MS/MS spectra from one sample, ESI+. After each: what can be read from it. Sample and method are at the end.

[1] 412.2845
Ion at 214.1075, int. 100
Ion at 182.1177, int. 70 <C10H16NO2+>
Ion at 412.2847, int. 63 <C26H38NO3+ (precursor)>
Ion at 394.2741, int. 28 <C26H36NO2+ loss of H2O>
Ion at 170.1177, int. 16 <C9H16NO2+>
Ion at 213.1639, int. 15 <C16H21+>
Ion at 225.1639, int. 10 <C17H21+>
Ion at 196.0968, int. 10 <C10H14NO3+>
Ion at 231.1746, int. 9 <C16H23O+>
Ion at 384.2902, int. 9 <C25H38NO2+ loss of CO>
Ion at 217.1951, int. 9 <C16H25+>
Ion at 143.0857, int. 8 <C11H11+>
Ion at 196.1334, int. 8 <C11H18NO2+>
Ion at 224.1646, int. 6 <C13H22NO2+>
Ion at 215.1110, int. 6
Ion at 183.1209, int. 5
Ion at 395.2774, int. 5
Ion at 201.1640, int. 5 <C15H21+>
Ion at 95.0856, int. 4 <C7H11+>
Ion at 109.1012, int. 4
Ion at 119.0856, int. 4
Ion at 243.1744, int. 4
What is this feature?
Composition C26H38NO3+; not identified further. Likely class: Prenol lipids. (p = 0.99). RT 9.5 min.

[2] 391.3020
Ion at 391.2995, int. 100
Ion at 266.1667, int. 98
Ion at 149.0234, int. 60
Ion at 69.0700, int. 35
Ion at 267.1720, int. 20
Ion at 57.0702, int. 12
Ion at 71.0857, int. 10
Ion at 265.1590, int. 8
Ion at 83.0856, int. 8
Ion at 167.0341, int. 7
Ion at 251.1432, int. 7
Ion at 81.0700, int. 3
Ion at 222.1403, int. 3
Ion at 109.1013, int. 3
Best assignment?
Small ions: 83.0856 C6H11+, 71.0857 C5H11+, 69.0700 C5H9+, 57.0702 C4H9+. No formula scored well. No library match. RT 9.6 min.

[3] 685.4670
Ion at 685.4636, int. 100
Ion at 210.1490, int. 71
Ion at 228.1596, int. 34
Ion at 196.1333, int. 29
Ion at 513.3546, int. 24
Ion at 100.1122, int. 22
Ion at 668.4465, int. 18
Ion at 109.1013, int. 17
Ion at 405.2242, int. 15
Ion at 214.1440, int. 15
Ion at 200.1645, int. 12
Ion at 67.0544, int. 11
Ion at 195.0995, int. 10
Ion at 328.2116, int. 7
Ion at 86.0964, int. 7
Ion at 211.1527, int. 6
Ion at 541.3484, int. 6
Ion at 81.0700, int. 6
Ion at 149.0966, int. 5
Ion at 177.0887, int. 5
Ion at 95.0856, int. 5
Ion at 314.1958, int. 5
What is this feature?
Ion formula probably C39H66NaO8+. RT 9.6 min.

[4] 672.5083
Ion at 227.1280, int. 100 <C12H19O4+>
Ion at 399.2378, int. 67 <C21H35O7+>
Ion at 189.1123, int. 46 <C9H17O4+>
Ion at 109.1013, int. 42 <C8H13+>
Ion at 125.0962, int. 38 <C8H13O+>
Ion at 467.3737, int. 36 <C28H51O5+>
Ion at 381.2274, int. 33
Ion at 483.3684, int. 29 <C28H51O6+>
Ion at 637.4673, int. 26 <C37H65O8+ loss of H2O + NH3>
Ion at 67.0544, int. 25 <C5H7+>
Ion at 97.1013, int. 24 <C7H13+>
Ion at 173.1174, int. 16 <C9H17O3+>
Ion at 83.0856, int. 13 <C6H11+>
Ion at 95.0856, int. 12 <C7H11+>
Ion at 57.0703, int. 12 <C4H9+>
Ion at 81.0700, int. 10 <C6H9+>
Ion at 71.0857, int. 9 <C5H11+>
Ion at 331.1542, int. 9 <C19H23O5+>
Ion at 400.2414, int. 9
Ion at 321.0970, int. 9
Ion at 507.2960, int. 8
Ion at 333.1693, int. 7 <C19H25O5+>
Identity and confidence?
Ion formula probably C37H70NO9+. RT 9.5 min.

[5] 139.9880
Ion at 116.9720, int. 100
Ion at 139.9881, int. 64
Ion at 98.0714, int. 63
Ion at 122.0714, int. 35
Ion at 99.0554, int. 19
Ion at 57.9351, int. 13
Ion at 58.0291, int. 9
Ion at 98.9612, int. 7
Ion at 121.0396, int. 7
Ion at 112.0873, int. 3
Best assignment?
No formula scored well. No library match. RT 9.5 min.

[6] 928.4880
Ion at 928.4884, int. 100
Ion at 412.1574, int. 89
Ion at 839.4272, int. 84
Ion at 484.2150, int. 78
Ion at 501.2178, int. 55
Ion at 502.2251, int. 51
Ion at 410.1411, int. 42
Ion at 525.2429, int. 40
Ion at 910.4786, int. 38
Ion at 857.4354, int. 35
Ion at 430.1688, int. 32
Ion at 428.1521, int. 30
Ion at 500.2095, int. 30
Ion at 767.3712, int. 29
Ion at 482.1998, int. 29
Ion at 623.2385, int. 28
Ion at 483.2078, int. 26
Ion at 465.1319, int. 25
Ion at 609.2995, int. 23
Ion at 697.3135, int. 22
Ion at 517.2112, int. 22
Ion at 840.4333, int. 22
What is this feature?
Neutral losses: H2O to 910.4786. No formula scored well. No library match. RT 9.4 min.

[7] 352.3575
Ion at 352.3574, int. 100 <C23H46NO+ (precursor)>
Ion at 83.0856, int. 41 <C6H11+>
Ion at 312.3263, int. 37 <C20H42NO+ loss of C3H4>
Ion at 97.1013, int. 36 <C7H13+>
Ion at 69.0700, int. 35 <C5H9+>
Ion at 335.3307, int. 34 <C23H43O+ loss of NH3>
Ion at 57.0702, int. 30 <C4H9+>
Ion at 95.0855, int. 29 <C7H11+>
Ion at 81.0700, int. 28 <C6H9+>
Ion at 109.1013, int. 23 <C8H13+>
Ion at 71.0857, int. 22 <C5H11+>
Ion at 111.1169, int. 20 <C8H15+>
Ion at 317.3201, int. 20 <C23H41+ loss of H2O + NH3>
Ion at 135.1169, int. 18 <C10H15+>
Ion at 121.1013, int. 18 <C9H13+>
Ion at 149.1326, int. 15 <C11H17+>
Ion at 114.0914, int. 13 <C6H12NO+>
Ion at 85.1012, int. 13 <C6H13+>
Ion at 67.0544, int. 13 <C5H7+>
Ion at 261.2216, int. 11
Ion at 123.1170, int. 11 <C9H15+>
Ion at 100.0759, int. 11 <C5H10NO+>
What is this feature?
Likely formula C23H45NO ([M+H]+, ion C23H46NO+). Likely class: Fatty Acyls. (p = 0.92). RT 9.5 min.

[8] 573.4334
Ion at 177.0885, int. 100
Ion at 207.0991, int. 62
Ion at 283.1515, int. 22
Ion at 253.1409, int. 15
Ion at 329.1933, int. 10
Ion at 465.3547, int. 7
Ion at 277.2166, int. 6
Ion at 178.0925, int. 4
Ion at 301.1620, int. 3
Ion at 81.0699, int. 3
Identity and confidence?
No formula scored well. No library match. RT 9.5 min.

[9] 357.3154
Ion at 214.1075, int. 100
Ion at 340.2271, int. 75
Ion at 357.3152, int. 58 <C25H41O+ (precursor)>
Ion at 339.3048, int. 51 <C25H39+ loss of H2O>
Ion at 170.1177, int. 42
Ion at 95.0856, int. 34 <C7H11+>
Ion at 81.0700, int. 21 <C6H9+>
Ion at 109.1013, int. 20 <C8H13+>
Ion at 163.1482, int. 19 <C12H19+>
Ion at 145.1012, int. 17 <C11H13+>
Ion at 123.1169, int. 17 <C9H15+>
Ion at 137.1327, int. 15 <C10H17+>
Ion at 121.1013, int. 15 <C9H13+>
Ion at 107.0856, int. 15 <C8H11+>
Ion at 135.1170, int. 14 <C10H15+>
Ion at 149.1326, int. 13 <C11H17+>
Ion at 245.2263, int. 13 <C18H29+>
Ion at 161.1326, int. 11 <C12H17+>
Ion at 119.0857, int. 10 <C9H11+>
Ion at 196.1336, int. 10
Ion at 171.1169, int. 10 <C13H15+>
Ion at 147.1169, int. 9 <C11H15+>
Best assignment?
Likely formula C25H40O ([M+H]+, ion C25H41O+). (p = 0.75). RT 9.5 min.

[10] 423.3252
Ion at 85.0649, int. 100 <C5H9O+>
Ion at 423.3261, int. 43 <C29H43O2+ (precursor)>
Ion at 155.1431, int. 21 <C10H19O+>
Ion at 81.0700, int. 8 <C6H9+>
Ion at 391.2998, int. 7 <C28H39O+ loss of CH4O>
Ion at 259.1696, int. 7 <C17H23O2+>
Ion at 95.0855, int. 5 <C7H11+>
Ion at 55.0546, int. 4 <C4H7+>
Ion at 69.0700, int. 4
Ion at 86.0681, int. 3
Ion at 123.1170, int. 3
What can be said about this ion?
Ion formula probably C29H43O2+. (p = 0.72). RT 9.5 min.

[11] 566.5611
Ion at 566.5618, int. 100 <C35H72N3O2+ (precursor)>
Ion at 184.1698, int. 87 <C11H22NO+>
Ion at 170.1540, int. 10 <C10H20NO+>
Ion at 366.3730, int. 7 <C24H48NO+>
Ion at 185.1733, int. 5
Ion at 127.1118, int. 4 <C8H15O+>
Ion at 549.5388, int. 3
What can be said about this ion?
Likely formula C35H71N3O2 ([M+H]+, ion C35H72N3O2+). Likely class: Fatty Acyls. (p = 0.88). RT 9.4 min.
Ranked candidates for C35H71N3O2 [M+H]+: 14% CCCCCCCCCCCCCCCCCCCC(=O)NCCCCNCCCNC(=O)CCCCCCC (in silico); 86% other

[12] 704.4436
Ion at 704.4469, int. 100 <C36H63N3NaO9+ (precursor)>
Ion at 350.1938, int. 14 <C17H29NNaO5+>
Ion at 577.3448, int. 5 <C29H50N2NaO8+>
Ion at 232.1307, int. 4 <C12H19NNaO2+>
Ion at 515.3707, int. 4
Ion at 531.3656, int. 3
Ion at 184.0735, int. 3 <C10H11NNaO+>
Ion at 421.2207, int. 3
Ion at 109.1013, int. 3 <C8H13+>
Ion at 211.0944, int. 2 <C9H16NaO4+>
Ion at 195.0992, int. 2 <C9H16NaO3+>
Ion at 210.1490, int. 2 <C12H20NO2+>
Ion at 67.0544, int. 2 <C5H7+>
Ion at 69.0700, int. 2 <C5H9+>
Ion at 516.3727, int. 2 <C34H48N2O2+•>
Ion at 351.1962, int. 2
Ion at 97.1012, int. 2 <C7H13+>
Ion at 81.0699, int. 2 <C6H9+>
Ion at 69.9869, int. 2
Ion at 477.2914, int. 2
Ion at 83.0856, int. 2 <C6H11+>
Ion at 532.3685, int. 1
Best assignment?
Likely formula C36H63N3O9 ([M+Na]+, ion C36H63N3NaO9+). This scan alone may not settle the call. (p = 0.82). RT 9.5 min.
Ranked candidates for C36H63N3O9 [M+Na]+: 11% Enniatin A, CCC(C)C1C(=O)OC(C(C)C)C(=O)N(C)C(C(C)CC)C(=O)OC(C(C)C)C(=O)N(C)C(C(C)CC)C(=O)OC(C(C)C)C(=O)N1C; 3% Enniatin C, CC(C)CC1C(=O)OC(C(C)C)C(=O)N(C)C(CC(C)C)C(=O)OC(C(C)C)C(=O)N(C)C(CC(C)C)C(=O)OC(C(C)C)C(=O)N1C; 86% other

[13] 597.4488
Ion at 597.4481, int. 100 <C36H62NaO5+ (precursor)>
Ion at 319.2243, int. 18 <C18H32NaO3+>
Ion at 317.2089, int. 13 <C18H30NaO3+>
Ion at 299.1987, int. 7 <C18H28NaO2+>
Ion at 579.4373, int. 5 <C36H60NaO4+ loss of H2O>
Ion at 301.2137, int. 5 <C18H30NaO2+>
Ion at 195.0997, int. 5 <C9H16NaO3+>
Ion at 318.2122, int. 5
Ion at 81.0700, int. 2 <C6H9+>
Ion at 95.0857, int. 2 <C7H11+>
Ion at 89.0599, int. 2
Ion at 67.0544, int. 2 <C5H7+>
Ion at 320.2264, int. 2
Ion at 133.0862, int. 2
Ion at 93.0700, int. 1 <C7H9+>
Ion at 303.2292, int. 1 <C18H32NaO2+>
Ion at 109.1011, int. 1 <C8H13+>
Ion at 135.1167, int. 1 <C10H15+>
Ion at 57.0702, int. 1 <C4H9+>
Ion at 69.0699, int. 1 <C5H9+>
Ion at 300.2016, int. 1
Ion at 580.4449, int. 1
What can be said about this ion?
Likely formula C36H62O5 ([M+Na]+, ion C36H62NaO5+). (p = 0.80). RT 9.5 min.

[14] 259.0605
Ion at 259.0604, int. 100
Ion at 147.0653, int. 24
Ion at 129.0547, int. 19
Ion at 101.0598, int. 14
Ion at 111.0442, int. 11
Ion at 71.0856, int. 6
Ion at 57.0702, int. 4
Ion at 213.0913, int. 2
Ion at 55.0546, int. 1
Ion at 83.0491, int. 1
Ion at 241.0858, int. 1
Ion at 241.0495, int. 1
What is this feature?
Ion formula probably C14H11O5+. RT 9.4 min.

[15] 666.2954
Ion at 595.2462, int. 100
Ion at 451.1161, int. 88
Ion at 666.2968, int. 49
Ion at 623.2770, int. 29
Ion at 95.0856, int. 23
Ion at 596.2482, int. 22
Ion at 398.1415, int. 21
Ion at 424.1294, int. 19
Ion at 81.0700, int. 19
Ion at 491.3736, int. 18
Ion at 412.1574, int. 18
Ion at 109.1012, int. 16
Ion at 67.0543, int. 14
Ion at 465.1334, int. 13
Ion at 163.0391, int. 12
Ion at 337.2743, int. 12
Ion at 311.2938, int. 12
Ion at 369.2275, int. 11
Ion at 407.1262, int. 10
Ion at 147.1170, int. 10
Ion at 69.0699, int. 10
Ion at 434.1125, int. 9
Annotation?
Small ions: 147.1170 C11H15+, 109.1012 C8H13+, 95.0856 C7H11+, 81.0700 C6H9+, 69.0699 C5H9+, 67.0543 C5H7+. Ranked ion formulas (unconfirmed): C29H48NO16+ (score 0.43, explains 95%). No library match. RT 9.4 min.

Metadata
Source: Alternaria
MS platform: Q Exactive
Run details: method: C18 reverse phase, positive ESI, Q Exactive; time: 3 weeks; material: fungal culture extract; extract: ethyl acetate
Project: Chemical and Genetic Fungal Diversity
Tags: LCMS, ALTERNARIA
Repository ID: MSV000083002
